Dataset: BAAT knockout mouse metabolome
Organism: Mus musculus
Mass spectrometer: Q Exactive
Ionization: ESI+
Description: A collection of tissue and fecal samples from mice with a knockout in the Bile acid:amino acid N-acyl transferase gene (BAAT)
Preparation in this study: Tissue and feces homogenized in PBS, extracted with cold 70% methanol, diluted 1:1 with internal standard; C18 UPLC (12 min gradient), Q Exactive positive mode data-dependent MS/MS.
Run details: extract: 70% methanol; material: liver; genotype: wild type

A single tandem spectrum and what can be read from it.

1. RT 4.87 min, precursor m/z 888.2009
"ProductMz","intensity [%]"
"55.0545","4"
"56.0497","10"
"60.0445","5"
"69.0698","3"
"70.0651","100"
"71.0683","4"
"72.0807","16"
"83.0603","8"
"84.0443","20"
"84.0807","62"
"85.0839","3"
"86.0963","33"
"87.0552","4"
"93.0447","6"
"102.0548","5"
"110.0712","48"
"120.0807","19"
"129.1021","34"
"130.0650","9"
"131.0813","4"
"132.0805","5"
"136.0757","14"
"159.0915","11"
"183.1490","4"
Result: By mass alone: 159.0915 C10H11N2+, 132.0805 C9H10N+, 130.0650 C9H8N+, 110.0712 C5H8N3+, 93.0447 C5H5N2+, 86.0963 C5H12N+, 84.0807 C5H10N+, 84.0443 C4H6NO+, 83.0603 C4H7N2+, 72.0807 C4H10N+, 70.0651 C4H8N+, 56.0497 C3H6N+.
